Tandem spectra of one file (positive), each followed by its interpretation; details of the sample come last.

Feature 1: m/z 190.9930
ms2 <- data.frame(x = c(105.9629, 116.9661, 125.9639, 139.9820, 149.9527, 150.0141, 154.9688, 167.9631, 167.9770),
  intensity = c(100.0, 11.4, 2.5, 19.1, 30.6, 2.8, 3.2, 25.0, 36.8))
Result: Likely inorganic or metal-containing ion. Observed at 34 s.

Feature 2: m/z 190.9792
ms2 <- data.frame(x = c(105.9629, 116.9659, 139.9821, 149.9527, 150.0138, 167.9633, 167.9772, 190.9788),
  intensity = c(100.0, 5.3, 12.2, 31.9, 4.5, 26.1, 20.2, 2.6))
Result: Likely inorganic or metal-containing ion. Observed at 36 s.

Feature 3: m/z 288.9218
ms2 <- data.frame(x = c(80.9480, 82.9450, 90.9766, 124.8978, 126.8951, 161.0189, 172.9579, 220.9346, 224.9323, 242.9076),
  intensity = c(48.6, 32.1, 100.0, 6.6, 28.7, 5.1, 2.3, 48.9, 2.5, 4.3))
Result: Likely inorganic or metal-containing ion. Observed at 37 s.

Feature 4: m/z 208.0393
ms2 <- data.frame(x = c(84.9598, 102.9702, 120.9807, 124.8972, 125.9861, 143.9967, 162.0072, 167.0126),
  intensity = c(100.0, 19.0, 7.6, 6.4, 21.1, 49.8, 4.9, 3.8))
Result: Reads as calcium adduct ion (CaC7H10N3O2+). Observed at 39 s.

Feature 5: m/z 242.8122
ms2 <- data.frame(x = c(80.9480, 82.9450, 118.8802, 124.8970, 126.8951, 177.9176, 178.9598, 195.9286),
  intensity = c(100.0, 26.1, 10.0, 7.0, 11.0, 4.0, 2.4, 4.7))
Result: Likely inorganic or metal-containing ion. Observed at 40 s.

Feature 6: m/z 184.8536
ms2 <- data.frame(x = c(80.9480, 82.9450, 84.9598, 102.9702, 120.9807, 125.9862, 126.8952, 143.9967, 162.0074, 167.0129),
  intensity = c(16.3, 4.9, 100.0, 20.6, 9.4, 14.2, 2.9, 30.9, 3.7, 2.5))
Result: Likely inorganic or metal-containing ion. Observed at 40 s.

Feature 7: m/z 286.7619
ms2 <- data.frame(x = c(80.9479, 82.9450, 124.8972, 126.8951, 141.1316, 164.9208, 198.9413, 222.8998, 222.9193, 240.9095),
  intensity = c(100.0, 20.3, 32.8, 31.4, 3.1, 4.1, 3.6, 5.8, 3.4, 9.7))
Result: Likely inorganic or metal-containing ion. Observed at 40 s.

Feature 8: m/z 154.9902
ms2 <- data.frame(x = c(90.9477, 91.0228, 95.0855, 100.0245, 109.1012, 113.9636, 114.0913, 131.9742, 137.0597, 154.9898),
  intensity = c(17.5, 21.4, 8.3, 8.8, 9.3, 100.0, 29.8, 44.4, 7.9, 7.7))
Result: Reads as iron adduct ion (FeC4H7N2O+). A better scan would help confirm this. Observed at 41 s.

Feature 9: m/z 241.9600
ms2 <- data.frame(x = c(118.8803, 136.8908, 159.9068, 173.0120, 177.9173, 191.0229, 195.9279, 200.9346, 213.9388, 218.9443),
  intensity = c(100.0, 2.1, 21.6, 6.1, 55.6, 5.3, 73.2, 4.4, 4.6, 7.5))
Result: Likely inorganic or metal-containing ion. Observed at 42 s.

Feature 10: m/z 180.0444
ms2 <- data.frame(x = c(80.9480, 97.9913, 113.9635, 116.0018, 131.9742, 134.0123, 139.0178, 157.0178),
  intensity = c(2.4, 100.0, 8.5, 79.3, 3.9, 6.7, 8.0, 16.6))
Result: Reads as calcium adduct ion (CaC6H10N3O+). Observed at 43 s.

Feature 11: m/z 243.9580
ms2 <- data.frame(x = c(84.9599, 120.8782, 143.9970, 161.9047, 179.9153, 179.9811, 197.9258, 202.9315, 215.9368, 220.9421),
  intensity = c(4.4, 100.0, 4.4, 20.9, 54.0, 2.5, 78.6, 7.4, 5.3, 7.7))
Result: Likely inorganic or metal-containing ion. Observed at 44 s.

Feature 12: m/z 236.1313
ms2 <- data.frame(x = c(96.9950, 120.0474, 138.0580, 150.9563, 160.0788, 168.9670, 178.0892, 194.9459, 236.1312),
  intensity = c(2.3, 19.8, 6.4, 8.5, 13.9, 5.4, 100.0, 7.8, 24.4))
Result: Candidate ion formulas, none certain: C10H22NO3S+ (72% of fragment height). Top candidate: [M+H]+ of C10H21NO3S. Under C10H22NO3S+: main product ions: 178.0892 C7H16NO2S+, 160.0788 C7H14NOS+, 138.0580 C4H12NO2S+, 120.0474 C4H10NOS+. Observed at 51 s.

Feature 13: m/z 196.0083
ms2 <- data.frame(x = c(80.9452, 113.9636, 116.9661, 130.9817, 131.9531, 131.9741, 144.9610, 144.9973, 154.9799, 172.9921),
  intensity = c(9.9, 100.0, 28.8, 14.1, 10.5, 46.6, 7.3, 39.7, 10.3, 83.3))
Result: Likely inorganic or metal-containing ion. Observed at 53 s.

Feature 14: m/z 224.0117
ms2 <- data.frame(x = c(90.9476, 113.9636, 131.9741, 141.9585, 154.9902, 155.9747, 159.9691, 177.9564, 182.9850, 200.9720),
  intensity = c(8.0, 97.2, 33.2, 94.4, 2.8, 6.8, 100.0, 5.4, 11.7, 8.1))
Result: Likely inorganic or metal-containing ion. Observed at 53 s.

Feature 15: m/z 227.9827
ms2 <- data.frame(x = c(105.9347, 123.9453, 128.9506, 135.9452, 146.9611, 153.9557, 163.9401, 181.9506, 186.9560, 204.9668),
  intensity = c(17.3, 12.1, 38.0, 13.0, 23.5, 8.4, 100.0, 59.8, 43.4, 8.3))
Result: Likely inorganic or metal-containing ion. Observed at 56 s.

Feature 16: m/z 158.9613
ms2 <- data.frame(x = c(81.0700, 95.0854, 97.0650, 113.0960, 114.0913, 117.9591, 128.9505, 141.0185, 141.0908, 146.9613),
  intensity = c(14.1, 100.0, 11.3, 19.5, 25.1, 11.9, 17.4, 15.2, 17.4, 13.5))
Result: Mass differences fit CH2O to 128.9505. Observed at 57 s.

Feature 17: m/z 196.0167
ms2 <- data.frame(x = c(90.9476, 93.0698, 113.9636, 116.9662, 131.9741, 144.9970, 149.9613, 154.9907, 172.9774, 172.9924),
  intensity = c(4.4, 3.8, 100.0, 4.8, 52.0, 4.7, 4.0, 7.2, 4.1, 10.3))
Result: Likely inorganic or metal-containing ion. Observed at 65 s.

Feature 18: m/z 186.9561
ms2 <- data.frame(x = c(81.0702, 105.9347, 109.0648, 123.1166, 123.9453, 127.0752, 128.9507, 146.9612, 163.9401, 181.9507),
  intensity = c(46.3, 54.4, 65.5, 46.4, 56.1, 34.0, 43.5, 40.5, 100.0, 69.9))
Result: Reads as iron adduct ion (FeC4H5NO4+). Observed at 70 s.

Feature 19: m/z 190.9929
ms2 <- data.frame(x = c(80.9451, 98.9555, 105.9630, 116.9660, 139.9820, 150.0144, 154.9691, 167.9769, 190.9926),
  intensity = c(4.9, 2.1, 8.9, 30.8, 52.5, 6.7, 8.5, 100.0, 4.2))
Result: Likely inorganic or metal-containing ion. Observed at 85 s.

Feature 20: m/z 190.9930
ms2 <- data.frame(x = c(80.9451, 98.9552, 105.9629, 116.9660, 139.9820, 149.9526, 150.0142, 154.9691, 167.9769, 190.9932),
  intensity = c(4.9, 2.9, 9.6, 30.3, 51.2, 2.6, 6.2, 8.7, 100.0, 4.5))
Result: Likely inorganic or metal-containing ion. Observed at 116 s.

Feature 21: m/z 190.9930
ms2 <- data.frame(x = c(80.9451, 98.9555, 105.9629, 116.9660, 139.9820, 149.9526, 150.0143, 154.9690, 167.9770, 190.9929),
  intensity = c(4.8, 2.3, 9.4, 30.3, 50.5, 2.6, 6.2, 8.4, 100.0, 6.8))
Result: Likely inorganic or metal-containing ion. Observed at 142 s.

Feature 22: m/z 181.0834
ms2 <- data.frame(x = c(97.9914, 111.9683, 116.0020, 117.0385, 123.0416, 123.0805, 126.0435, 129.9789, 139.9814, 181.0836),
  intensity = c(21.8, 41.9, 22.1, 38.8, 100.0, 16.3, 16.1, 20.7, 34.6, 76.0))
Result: Tentative composition C8H14NaO3+. The call may need more than this one scan. Some main peaks are unassigned, so the spectrum may be mixed. Observed at 148 s.

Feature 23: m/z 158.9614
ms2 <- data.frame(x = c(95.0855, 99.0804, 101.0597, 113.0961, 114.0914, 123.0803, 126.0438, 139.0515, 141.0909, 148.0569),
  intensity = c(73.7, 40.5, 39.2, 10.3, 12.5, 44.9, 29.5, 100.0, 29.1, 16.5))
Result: No confident match or formula. Observed at 148 s.

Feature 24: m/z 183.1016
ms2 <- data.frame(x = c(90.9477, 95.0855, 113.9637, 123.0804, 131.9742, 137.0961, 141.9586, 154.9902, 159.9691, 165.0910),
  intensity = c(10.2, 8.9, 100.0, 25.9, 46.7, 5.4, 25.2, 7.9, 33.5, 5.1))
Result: Tentative composition C10H15O3+. The call may need more than this one scan. Some main peaks are unassigned, so the spectrum may be mixed. Observed at 153 s.

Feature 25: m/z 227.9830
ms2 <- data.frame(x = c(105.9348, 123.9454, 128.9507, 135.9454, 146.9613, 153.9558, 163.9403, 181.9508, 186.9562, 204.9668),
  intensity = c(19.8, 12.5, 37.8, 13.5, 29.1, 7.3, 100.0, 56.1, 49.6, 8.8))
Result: Likely inorganic or metal-containing ion. Observed at 158 s.

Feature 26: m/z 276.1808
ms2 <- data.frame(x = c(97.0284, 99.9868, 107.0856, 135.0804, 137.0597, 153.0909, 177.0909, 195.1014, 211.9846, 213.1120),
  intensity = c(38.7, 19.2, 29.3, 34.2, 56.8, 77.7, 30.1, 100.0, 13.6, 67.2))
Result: Candidate ion formulas, none certain: C13H26NO5+ (66% of fragment height). Observed at 160 s.

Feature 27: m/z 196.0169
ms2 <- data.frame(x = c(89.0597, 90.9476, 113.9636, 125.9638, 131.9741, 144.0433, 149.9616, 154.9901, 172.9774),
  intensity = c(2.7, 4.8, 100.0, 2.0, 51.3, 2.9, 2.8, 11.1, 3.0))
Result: Likely inorganic or metal-containing ion. Observed at 160 s.

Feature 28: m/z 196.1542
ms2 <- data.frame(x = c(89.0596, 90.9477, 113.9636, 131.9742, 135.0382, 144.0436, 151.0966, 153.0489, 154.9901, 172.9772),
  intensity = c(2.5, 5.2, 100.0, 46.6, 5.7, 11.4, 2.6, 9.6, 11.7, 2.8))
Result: Likely inorganic or metal-containing ion. Observed at 162 s.

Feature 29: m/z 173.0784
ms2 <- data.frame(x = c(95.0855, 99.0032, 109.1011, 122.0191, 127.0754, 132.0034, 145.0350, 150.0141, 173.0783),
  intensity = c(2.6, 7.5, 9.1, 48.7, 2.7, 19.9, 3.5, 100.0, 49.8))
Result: Tentative composition C6H14NaO4+. The call may need more than this one scan. Some main peaks are unassigned, so the spectrum may be mixed. Observed at 164 s.

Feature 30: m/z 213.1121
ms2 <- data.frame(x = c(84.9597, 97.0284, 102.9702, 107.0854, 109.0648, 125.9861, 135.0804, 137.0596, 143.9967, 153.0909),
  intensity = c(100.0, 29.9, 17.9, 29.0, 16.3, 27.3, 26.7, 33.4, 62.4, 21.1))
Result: C11H17O4+; most likely C11H16O4 as [M+H]+. No structure assigned. Some main peaks are unassigned, so the spectrum may be mixed. Observed at 165 s.

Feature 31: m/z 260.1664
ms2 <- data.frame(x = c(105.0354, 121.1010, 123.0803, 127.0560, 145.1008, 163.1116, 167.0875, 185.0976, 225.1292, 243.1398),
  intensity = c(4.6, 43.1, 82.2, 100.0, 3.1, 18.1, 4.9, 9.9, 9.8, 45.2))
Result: Tentative composition C16H22NO2+. Observed at 192 s.

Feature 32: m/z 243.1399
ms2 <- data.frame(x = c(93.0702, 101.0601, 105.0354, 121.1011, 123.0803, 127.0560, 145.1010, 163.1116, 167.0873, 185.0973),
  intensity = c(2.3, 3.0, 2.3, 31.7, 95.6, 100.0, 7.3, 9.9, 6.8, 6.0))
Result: By mass alone: 123.0803 C8H11O+, 121.1011 C9H13+. Observed at 192 s.

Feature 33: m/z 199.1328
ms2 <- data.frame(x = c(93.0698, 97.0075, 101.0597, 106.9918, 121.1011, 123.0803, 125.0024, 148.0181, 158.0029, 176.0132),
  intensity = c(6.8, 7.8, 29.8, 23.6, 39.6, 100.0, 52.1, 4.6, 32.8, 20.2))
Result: C11H19O3+; most likely C11H18O3 as [M+H]+. No structure assigned. Observed at 203 s.
Peak assignments: 93.0698 = C7H9+; 101.0597 = C5H9O2+ (loss of C6H10O); 121.1011 = C9H13+ (loss of C2H6O3); 123.0803 = C8H11O+ (loss of C3H8O2)

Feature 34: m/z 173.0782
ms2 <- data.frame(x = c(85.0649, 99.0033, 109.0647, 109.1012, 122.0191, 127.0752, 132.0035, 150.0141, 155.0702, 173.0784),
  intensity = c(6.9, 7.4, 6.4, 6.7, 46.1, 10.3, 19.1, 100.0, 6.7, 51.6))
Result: Tentative composition C6H14NaO4+. Some main peaks are unassigned, so the spectrum may be mixed. Observed at 205 s.

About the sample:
Mass spectrometer: Q Exactive
Study design: Ocean dissolved organic matter (DOM) from a coastal pier was extracted on PPL sorbent at different sample pH values to optimize extraction. Duplicate extractions at pH 3 to 6 are compared, with blanks included.
Run type: blank
Title: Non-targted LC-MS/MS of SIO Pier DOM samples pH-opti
